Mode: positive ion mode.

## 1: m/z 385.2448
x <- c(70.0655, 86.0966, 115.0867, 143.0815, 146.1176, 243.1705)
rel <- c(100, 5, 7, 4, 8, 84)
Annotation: Likely formula C18H32N4O5 ([M+H]+, ion C18H33N4O5+). It comes off at 2.6 min.
Peaks:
243.1705 C12H23N2O3+
146.1176 C7H16NO2+
115.0867 C5H11N2O+
86.0966 C5H12N+
70.0655 C4H8N+

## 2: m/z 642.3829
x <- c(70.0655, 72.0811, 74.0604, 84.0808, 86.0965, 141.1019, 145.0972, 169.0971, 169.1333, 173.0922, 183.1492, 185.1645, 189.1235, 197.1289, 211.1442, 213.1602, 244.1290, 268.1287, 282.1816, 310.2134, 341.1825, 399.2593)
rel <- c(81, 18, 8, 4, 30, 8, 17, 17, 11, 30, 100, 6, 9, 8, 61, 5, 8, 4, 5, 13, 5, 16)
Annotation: Best ion formula, uncertain: C29H52N7O9+. The call may need more than this one scan. It comes off at 2.5 min.
Peaks:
341.1825 C15H25N4O5+
282.1816 C14H24N3O3+
268.1287 C12H18N3O4+
244.1290 C10H18N3O4+
213.1602 C11H21N2O2+
211.1442 C11H19N2O2+
197.1289 C10H17N2O2+
189.1235 C8H17N2O3+
185.1645 C10H21N2O+
183.1492 C10H19N2O+
173.0922 C7H13N2O3+
169.1333 C9H17N2O+
169.0971 C8H13N2O2+
145.0972 C6H13N2O2+
141.1019 C7H13N2O+
86.0965 C5H12N+
84.0808 C5H10N+
74.0604 C3H8NO+
72.0811 C4H10N+
70.0655 C4H8N+

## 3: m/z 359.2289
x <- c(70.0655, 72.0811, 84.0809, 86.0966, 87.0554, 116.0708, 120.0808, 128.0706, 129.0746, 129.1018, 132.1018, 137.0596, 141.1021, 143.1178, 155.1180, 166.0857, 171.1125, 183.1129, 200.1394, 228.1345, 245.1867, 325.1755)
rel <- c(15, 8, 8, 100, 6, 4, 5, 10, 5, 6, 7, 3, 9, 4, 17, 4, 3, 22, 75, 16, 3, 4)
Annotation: Tentatively Asn-Leu-Ile, CCC(C)C(NC(=O)C(CC(C)C)NC(=O)C(N)CC(N)=O)C(=O)O or a related isomer (C16H30N4O5, [M+H]+). It comes off at 2.8 min.
Peaks:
228.1345 C10H18N3O3+
200.1394 C9H18N3O2+
183.1129 C9H15N2O2+
155.1180 C8H15N2O+
143.1178 C7H15N2O+
141.1021 C7H13N2O+
132.1018 C6H14NO2+
129.1018 C6H13N2O+
128.0706 C6H10NO2+
120.0808 C8H10N+
87.0554 C3H7N2O+
86.0966 C5H12N+
84.0809 C5H10N+
72.0811 C4H10N+
70.0655 C4H8N+
Candidates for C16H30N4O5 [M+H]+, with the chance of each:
Asn-Ile-Ile, CCC(C)C(NC(=O)C(NC(=O)C(N)CC(N)=O)C(C)CC)C(=O)O, p=0.10
Asn-Ile-Leu, CCC(C)C(NC(=O)C(N)CC(N)=O)C(=O)NC(CC(C)C)C(=O)O, p=0.04
Asn-Leu-Ile, CCC(C)C(NC(=O)C(CC(C)C)NC(=O)C(N)CC(N)=O)C(=O)O, p=0.04
not listed, p=0.82

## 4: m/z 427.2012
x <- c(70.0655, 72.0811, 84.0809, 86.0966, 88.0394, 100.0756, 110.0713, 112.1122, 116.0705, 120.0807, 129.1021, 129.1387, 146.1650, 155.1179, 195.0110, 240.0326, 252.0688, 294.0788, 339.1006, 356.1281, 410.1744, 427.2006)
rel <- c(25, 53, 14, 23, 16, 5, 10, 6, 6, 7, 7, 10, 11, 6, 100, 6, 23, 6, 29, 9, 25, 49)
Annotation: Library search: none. Ranked ion formulas (unconfirmed): C19H31N4O5S+ 0.81. Top candidate: [M+H]+ of C19H30N4O5S. Under C19H31N4O5S+: fragments: 410.1744 C19H28N3O5S+, 356.1281 C15H22N3O5S+, 339.1006 C15H19N2O5S+, 294.0788 C14H16NO4S+, 252.0688 C12H14NO3S+, 240.0326 C10H10NO4S+, 195.0110 C9H7O3S+, 155.1179 C8H15N2O+, 146.1650 C7H20N3+, 129.1387 C7H17N2+, 129.1021 C6H13N2O+, 120.0807 C8H10N+, 116.0705 C5H10NO2+, 112.1122 C7H14N+, 110.0713 C5H8N3+, 100.0756 C5H10NO+, 88.0394 C3H6NO2+, 86.0966 C5H12N+, 84.0809 C5H10N+, 72.0811 C4H10N+, 70.0655 C4H8N+. Mass differences fit NH3 to 410.1744. It comes off at 2.6 min.

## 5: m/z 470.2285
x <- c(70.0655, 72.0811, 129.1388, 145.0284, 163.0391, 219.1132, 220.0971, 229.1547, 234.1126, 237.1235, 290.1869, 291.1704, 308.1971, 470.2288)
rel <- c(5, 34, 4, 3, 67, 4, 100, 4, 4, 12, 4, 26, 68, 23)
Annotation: Tentatively NCCCN(CCCCNC(=O)C=Cc1ccc(O)c(O)c1)C(=O)C=Cc1ccc(O)c(O)c1 or a related isomer (C25H31N3O6, [M+H]+). It comes off at 2.7 min.
Peaks:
470.2288 C25H32N3O6+ (precursor)
308.1971 C16H26N3O3+
291.1704 C16H23N2O3+
237.1235 C12H17N2O3+
234.1126 C13H16NO3+
220.0971 C12H14NO3+
163.0391 C9H7O3+
129.1388 C7H17N2+
72.0811 C4H10N+
70.0655 C4H8N+
Candidates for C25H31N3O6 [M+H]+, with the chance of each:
Di-caffeoyl-spermidine, O=C(C=Cc1ccc(O)c(O)c1)NCCCCNCCCNC(=O)C=Cc1ccc(O)c(O)c1, p=0.30
NCCCCN(CCCNC(=O)C=Cc1ccc(O)c(O)c1)C(=O)C=Cc1ccc(O)c(O)c1, p=0.11
NCCCN(CCCCNC(=O)C=Cc1ccc(O)c(O)c1)C(=O)C=Cc1ccc(O)c(O)c1, p=0.06
not listed, p=0.53

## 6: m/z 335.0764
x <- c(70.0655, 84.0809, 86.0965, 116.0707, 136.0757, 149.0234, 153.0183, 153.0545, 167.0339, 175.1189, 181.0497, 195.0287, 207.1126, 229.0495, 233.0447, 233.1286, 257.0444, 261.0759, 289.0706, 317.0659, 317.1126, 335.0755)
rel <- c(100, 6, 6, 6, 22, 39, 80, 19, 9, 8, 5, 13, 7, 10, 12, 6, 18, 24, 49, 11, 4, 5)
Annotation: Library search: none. No formula scored well. Mass differences fit H2O to 317.0659, CH2O2 to 289.0706, C2H2O3 to 261.0759. Fragments with one fitting formula: 153.0545 C8H9O3+, 116.0707 C5H10NO2+, 86.0965 C5H12N+, 84.0809 C5H10N+, 70.0655 C4H8N+. Possible markers: 70.0655 (proline immonium). It comes off at 2.7 min.

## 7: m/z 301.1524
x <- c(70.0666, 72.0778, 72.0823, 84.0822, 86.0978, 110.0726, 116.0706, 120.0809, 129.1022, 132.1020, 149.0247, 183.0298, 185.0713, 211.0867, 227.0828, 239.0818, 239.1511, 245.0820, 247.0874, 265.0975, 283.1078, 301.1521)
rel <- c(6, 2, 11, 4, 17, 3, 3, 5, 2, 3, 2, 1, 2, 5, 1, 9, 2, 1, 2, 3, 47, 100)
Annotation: Composition C15H22N2NaO3+; not identified further. This scan alone may not settle the call. It comes off at 2.4 min.

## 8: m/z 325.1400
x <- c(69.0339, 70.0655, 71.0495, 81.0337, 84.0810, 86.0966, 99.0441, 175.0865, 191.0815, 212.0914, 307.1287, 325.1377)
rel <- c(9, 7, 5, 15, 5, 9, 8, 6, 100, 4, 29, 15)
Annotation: [M+H]+ of C15H20N2O6, probably Quinoxalinedione + 2Methyl +, Cc1cc2[nH]c(=O)c(=O)n(CC(O)C(O)C(O)CO)c2cc1C. It comes off at 2.5 min.
Peaks:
325.1377 C15H21N2O6+ (precursor)
307.1287 C15H19N2O5+ loss of H2O
191.0815 C10H11N2O2+
175.0865 C10H11N2O+
99.0441 C5H7O2+
86.0966 C5H12N+
84.0810 C5H10N+
81.0337 C5H5O+
71.0495 C4H7O+
70.0655 C4H8N+
69.0339 C4H5O+
Candidates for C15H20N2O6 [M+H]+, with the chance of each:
Quinoxalinedione + 2Methyl +, Cc1cc2[nH]c(=O)c(=O)n(CC(O)C(O)C(O)CO)c2cc1C, p=0.75
not listed, p=0.25

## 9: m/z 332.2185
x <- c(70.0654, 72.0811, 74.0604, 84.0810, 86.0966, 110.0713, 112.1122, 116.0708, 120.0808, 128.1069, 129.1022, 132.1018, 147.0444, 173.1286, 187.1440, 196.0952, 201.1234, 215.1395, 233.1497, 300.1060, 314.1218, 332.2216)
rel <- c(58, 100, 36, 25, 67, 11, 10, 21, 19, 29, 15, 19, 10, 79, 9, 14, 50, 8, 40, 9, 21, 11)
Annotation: Likely formula C15H29N3O5 ([M+H]+, ion C15H30N3O5+). It comes off at 2.4 min.
Peaks:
332.2216 C15H30N3O5+ (precursor)
233.1497 C10H21N2O4+ loss of C5H9NO
215.1395 C10H19N2O3+
201.1234 C9H17N2O3+
187.1440 C9H19N2O2+
173.1286 C8H17N2O2+
147.0444 C9H7O2+
132.1018 C6H14NO2+
129.1022 C6H13N2O+
128.1069 C7H14NO+
120.0808 C8H10N+
116.0708 C5H10NO2+
112.1122 C7H14N+
110.0713 C5H8N3+
86.0966 C5H12N+
84.0810 C5H10N+
74.0604 C3H8NO+
72.0811 C4H10N+
70.0654 C4H8N+
Candidates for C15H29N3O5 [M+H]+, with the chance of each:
Thr-Val-Leu, CC(C)CC(NC(=O)C(NC(=O)C(N)C(C)O)C(C)C)C(=O)O, p=0.20
Thr-Val-Ile, CCC(C)C(NC(=O)C(NC(=O)C(N)C(C)O)C(C)C)C(=O)O, p=0.14
not listed, p=0.66

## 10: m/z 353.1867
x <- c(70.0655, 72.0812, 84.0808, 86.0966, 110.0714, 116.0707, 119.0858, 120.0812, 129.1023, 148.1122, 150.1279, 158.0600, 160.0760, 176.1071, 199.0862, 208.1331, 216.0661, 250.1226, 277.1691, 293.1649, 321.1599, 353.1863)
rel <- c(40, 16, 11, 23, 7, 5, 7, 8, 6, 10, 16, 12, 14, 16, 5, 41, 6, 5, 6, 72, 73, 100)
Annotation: Likely formula C21H24N2O3 ([M+H]+, ion C21H25N2O3+). It comes off at 2.4 min.
Peaks:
353.1863 C21H25N2O3+ (precursor)
321.1599 C20H21N2O2+ loss of CH4O
293.1649 C19H21N2O+ loss of C2H4O2
277.1691 C19H21N2+ loss of C2H4O3
250.1226 C17H16NO+
216.0661 C12H10NO3+
208.1331 C12H18NO2+
199.0862 C12H11N2O+
176.1071 C11H14NO+
160.0760 C10H10NO+
158.0600 C10H8NO+
150.1279 C10H16N+
148.1122 C10H14N+
129.1023 C6H13N2O+
120.0812 C8H10N+
119.0858 C9H11+
116.0707 C5H10NO2+
86.0966 C5H12N+
84.0808 C5H10N+
72.0812 C4H10N+
70.0655 C4H8N+
Candidates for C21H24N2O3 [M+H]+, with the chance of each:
CCC1=CC2CN3CCC4(O)C(=Nc5ccccc54)C(C(=O)OC)(C2)C13, p=0.07
CC=C1CC2CN3CCC4(Nc5ccccc5C4=O)C(C(=O)OC)(C2)C13 (in silico), p=0.03
CCC1=CC2CN3CCC4(C(=O)Nc5ccccc54)C(C(=O)OC)(C2)C13 (in silico), p=0.03
not listed, p=0.87

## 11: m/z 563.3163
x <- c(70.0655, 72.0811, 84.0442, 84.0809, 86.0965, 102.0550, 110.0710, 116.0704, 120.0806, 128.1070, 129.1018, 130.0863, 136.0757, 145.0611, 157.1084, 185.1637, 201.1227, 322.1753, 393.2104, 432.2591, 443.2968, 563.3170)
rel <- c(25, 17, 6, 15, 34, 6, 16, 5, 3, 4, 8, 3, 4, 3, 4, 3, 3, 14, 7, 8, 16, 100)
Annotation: Best ion formula, uncertain: C25H44N6NaO7+. Likely class: Carboxylic acids and derivatives. It comes off at 2.6 min.
Peaks:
563.3170 C25H44N6NaO7+ (precursor)
322.1753 C16H24N3O4+
201.1227 C9H17N2O3+
157.1084 C6H13N4O+
145.0611 C5H9N2O3+
136.0757 C8H10NO+
130.0863 C6H12NO2+
129.1018 C6H13N2O+
128.1070 C7H14NO+
120.0806 C8H10N+
116.0704 C5H10NO2+
110.0710 C5H8N3+
102.0550 C4H8NO2+
86.0965 C5H12N+
84.0809 C5H10N+
84.0442 C4H6NO+
72.0811 C4H10N+
70.0655 C4H8N+

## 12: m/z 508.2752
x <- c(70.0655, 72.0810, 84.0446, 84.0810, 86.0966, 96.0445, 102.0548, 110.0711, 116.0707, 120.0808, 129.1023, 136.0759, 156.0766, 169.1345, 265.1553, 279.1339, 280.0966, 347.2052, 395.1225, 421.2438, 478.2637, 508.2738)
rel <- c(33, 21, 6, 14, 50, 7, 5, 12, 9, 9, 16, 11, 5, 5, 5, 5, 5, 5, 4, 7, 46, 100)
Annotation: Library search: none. No formula scored well. Mass differences fit CH2O to 478.2637. Fragments with one fitting formula: 156.0766 C6H10N3O2+, 136.0759 C8H10NO+, 129.1023 C6H13N2O+, 120.0808 C8H10N+, 116.0707 C5H10NO2+, 110.0711 C5H8N3+, 102.0548 C4H8NO2+, 96.0445 C5H6NO+, 86.0966 C5H12N+, 84.0810 C5H10N+, 84.0446 C4H6NO+, 72.0810 C4H10N+, 70.0655 C4H8N+. Possible markers: 136.0759 (tyrosine immonium), 120.0808 (phenylalanine immonium), 110.0711 (histidine immonium). It comes off at 2.5 min.

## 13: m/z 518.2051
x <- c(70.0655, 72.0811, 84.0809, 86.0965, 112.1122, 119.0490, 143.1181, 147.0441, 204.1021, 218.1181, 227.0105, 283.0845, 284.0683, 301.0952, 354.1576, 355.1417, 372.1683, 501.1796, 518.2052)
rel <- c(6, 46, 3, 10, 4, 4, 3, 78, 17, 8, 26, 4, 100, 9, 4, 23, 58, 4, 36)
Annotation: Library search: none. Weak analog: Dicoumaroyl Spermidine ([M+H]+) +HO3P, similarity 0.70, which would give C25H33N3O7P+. Ranked ion formulas (unconfirmed): C25H33N3O7P+ 0.75; C26H33ClN3O6+ 0.12; C30H29N3NaO4+ 0.11. Top candidate: [M+H]+ of C25H32N3O7P. Under C25H33N3O7P+: main product ions: 501.1796 C25H30N2O7P+, 372.1683 C16H27N3O5P+, 355.1417 C16H24N2O5P+, 354.1576 C16H25N3O4P+, 301.0952 C12H18N2O5P+, 284.0683 C12H15NO5P+, 227.0105 C9H8O5P+, 218.1181 C13H16NO2+, 204.1021 C12H14NO2+, 147.0441 C9H7O2+, 86.0965 C5H12N+, 72.0811 C4H10N+, 70.0655 C4H8N+. It comes off at 2.5 min.

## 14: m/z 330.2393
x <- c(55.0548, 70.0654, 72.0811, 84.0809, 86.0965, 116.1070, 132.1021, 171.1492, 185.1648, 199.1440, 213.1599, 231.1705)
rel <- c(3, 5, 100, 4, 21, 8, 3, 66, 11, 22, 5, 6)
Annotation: Likely formula C16H31N3O4 ([M+H]+, ion C16H32N3O4+). This scan alone may not settle the call. It comes off at 2.6 min.
Peaks:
231.1705 C11H23N2O3+ loss of C5H9NO
213.1599 C11H21N2O2+
199.1440 C10H19N2O2+
185.1648 C10H21N2O+
171.1492 C9H19N2O+
116.1070 C6H14NO+
86.0965 C5H12N+
72.0811 C4H10N+
70.0654 C4H8N+
Candidates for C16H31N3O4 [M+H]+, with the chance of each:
Val-Val-Leu, CC(C)CC(NC(=O)C(NC(=O)C(N)C(C)C)C(C)C)C(=O)O, p=0.21
Val-Val-Ile, CCC(C)C(NC(=O)C(NC(=O)C(N)C(C)C)C(C)C)C(=O)O, p=0.13
not listed, p=0.66

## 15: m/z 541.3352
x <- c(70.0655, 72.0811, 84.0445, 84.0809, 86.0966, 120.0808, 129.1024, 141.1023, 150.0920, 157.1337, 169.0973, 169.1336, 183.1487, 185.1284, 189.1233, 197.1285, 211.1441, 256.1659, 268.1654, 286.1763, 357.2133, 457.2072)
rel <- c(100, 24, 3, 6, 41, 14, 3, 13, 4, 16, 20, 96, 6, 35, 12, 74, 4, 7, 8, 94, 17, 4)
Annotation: Best ion formula, uncertain: C25H45N6O7+. This scan alone may not settle the call. It comes off at 2.5 min.
Peaks:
357.2133 C16H29N4O5+
286.1763 C13H24N3O4+
268.1654 C13H22N3O3+
256.1659 C12H22N3O3+
211.1441 C11H19N2O2+
197.1285 C10H17N2O2+
189.1233 C8H17N2O3+
185.1284 C9H17N2O2+
183.1487 C10H19N2O+
169.1336 C9H17N2O+
169.0973 C8H13N2O2+
157.1337 C8H17N2O+
150.0920 C9H12NO+
141.1023 C7H13N2O+
120.0808 C8H10N+
86.0966 C5H12N+
84.0809 C5H10N+
72.0811 C4H10N+
70.0655 C4H8N+

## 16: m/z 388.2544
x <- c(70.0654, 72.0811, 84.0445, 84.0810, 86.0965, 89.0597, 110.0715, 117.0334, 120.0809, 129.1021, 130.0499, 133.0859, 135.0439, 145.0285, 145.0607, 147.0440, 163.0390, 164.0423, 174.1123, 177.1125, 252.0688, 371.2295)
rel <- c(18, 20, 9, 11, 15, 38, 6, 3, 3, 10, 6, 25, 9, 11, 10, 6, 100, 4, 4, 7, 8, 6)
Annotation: Composition C16H38NO9+; not identified further. This scan alone may not settle the call. It comes off at 2.5 min.
Peaks:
177.1125 C8H17O4+
163.0390 C9H7O3+
147.0440 C9H7O2+
145.0285 C9H5O2+
135.0439 C8H7O2+
133.0859 C6H13O3+
89.0597 C4H9O2+

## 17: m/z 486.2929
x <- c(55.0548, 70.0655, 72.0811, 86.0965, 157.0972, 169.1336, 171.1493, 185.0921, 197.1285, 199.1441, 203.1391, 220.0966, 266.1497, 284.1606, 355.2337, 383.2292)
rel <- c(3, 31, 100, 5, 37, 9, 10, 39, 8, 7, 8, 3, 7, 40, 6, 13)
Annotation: Likely formula C22H39N5O7 ([M+H]+, ion C22H40N5O7+). Likely class: Polypeptides. This scan alone may not settle the call. It comes off at 2.5 min.
Peaks:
383.2292 C18H31N4O5+
355.2337 C17H31N4O4+
284.1606 C13H22N3O4+
266.1497 C13H20N3O3+
203.1391 C9H19N2O3+
199.1441 C10H19N2O2+
197.1285 C10H17N2O2+
185.0921 C8H13N2O3+
171.1493 C9H19N2O+
169.1336 C9H17N2O+
157.0972 C7H13N2O2+
86.0965 C5H12N+
72.0811 C4H10N+
70.0655 C4H8N+

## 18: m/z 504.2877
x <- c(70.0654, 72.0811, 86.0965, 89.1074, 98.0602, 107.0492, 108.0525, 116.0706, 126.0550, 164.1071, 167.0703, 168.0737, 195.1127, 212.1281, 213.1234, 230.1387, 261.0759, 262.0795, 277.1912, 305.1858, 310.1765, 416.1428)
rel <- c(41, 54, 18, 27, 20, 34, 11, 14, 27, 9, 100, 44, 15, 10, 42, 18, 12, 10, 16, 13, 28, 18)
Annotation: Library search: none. No formula scored well. Fragments with one fitting formula: 167.0703 C9H11O3+, 164.1071 C10H14NO+, 126.0550 C6H8NO2+, 116.0706 C5H10NO2+, 107.0492 C7H7O+, 98.0602 C5H8NO+, 89.1074 C4H13N2+, 86.0965 C5H12N+, 72.0811 C4H10N+, 70.0654 C4H8N+. Possible markers: 86.0965 (leucine or isoleucine immonium), 70.0654 (proline immonium). It comes off at 2.5 min.

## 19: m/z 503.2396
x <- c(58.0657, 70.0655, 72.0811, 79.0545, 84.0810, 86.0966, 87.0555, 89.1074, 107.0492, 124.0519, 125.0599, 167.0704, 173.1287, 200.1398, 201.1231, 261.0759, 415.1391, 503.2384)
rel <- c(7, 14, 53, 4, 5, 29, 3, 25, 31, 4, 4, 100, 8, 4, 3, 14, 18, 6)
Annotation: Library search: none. Ranked ion formulas (unconfirmed): C26H35N2O8+ 0.34. Fragments with one fitting formula: 173.1287 C8H17N2O2+, 167.0704 C9H11O3+, 107.0492 C7H7O+, 89.1074 C4H13N2+, 86.0966 C5H12N+, 72.0811 C4H10N+, 70.0655 C4H8N+. Possible markers: 86.0966 (leucine or isoleucine immonium). It comes off at 2.5 min.

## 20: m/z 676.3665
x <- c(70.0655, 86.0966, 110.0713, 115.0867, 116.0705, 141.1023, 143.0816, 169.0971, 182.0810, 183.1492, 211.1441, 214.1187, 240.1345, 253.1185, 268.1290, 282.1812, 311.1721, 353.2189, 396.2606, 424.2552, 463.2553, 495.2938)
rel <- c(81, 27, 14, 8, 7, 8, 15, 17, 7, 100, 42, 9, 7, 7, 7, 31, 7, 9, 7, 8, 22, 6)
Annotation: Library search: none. Ranked ion formulas (unconfirmed): C32H50N7O9+ 0.09. Fragments with one fitting formula: 169.0971 C8H13N2O2+, 143.0816 C6H11N2O2+, 141.1023 C7H13N2O+, 116.0705 C5H10NO2+, 115.0867 C5H11N2O+, 110.0713 C5H8N3+, 86.0966 C5H12N+, 70.0655 C4H8N+. Possible markers: 86.0966 (leucine or isoleucine immonium), 70.0655 (proline immonium). It comes off at 2.8 min.

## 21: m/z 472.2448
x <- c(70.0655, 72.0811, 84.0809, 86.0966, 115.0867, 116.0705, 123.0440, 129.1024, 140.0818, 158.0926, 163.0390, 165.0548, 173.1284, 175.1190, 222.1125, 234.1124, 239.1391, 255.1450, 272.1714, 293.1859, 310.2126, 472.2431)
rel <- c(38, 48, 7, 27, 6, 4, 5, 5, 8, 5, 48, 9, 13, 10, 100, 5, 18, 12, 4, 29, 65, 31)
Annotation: Likely formula C25H33N3O6 ([M+H]+, ion C25H34N3O6+). It comes off at 2.5 min.
Peaks:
472.2431 C25H34N3O6+ (precursor)
310.2126 C16H28N3O3+
293.1859 C16H25N2O3+
239.1391 C12H19N2O3+
234.1124 C13H16NO3+
222.1125 C12H16NO3+
173.1284 C8H17N2O2+
165.0548 C9H9O3+
163.0390 C9H7O3+
158.0926 C6H12N3O2+
140.0818 C6H10N3O+
129.1024 C6H13N2O+
123.0440 C7H7O2+
116.0705 C5H10NO2+
115.0867 C5H11N2O+
86.0966 C5H12N+
84.0809 C5H10N+
72.0811 C4H10N+
70.0655 C4H8N+
Candidates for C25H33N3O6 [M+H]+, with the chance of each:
O=C(C=Cc1ccc(O)c(O)c1)NCCCCNCCCNC(=O)CCc1ccc(O)c(O)c1, p=0.19
NCCCCN(CCCNC(=O)CCc1ccc(O)c(O)c1)C(=O)C=Cc1ccc(O)c(O)c1 (in silico), p=0.05
not listed, p=0.76

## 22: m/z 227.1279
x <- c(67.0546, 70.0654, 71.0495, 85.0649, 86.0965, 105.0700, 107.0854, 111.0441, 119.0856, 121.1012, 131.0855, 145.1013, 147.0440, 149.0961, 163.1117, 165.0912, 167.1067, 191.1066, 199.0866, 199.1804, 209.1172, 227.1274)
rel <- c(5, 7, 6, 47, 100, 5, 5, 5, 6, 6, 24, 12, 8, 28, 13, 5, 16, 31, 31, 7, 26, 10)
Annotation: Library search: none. No formula scored well. Mass differences fit H2O to 209.1172, 2 H2O to 191.1066, C2H4O2 to 167.1067, CH2O2 + H2O to 163.1117. Fragments with one fitting formula: 167.1067 C10H15O2+, 163.1117 C11H15O+, 149.0961 C10H13O+, 119.0856 C9H11+, 107.0854 C8H11+, 86.0965 C5H12N+, 85.0649 C5H9O+, 71.0495 C4H7O+, 70.0654 C4H8N+, 67.0546 C5H7+. Possible markers: 86.0965 (leucine or isoleucine immonium). It comes off at 2.6 min.

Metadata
Source given for the study: environmental samples
MS platform: Q Exactive
Sample metadata: method: C18 reversed-phase, positive mode, Q Exactive DDA
Study: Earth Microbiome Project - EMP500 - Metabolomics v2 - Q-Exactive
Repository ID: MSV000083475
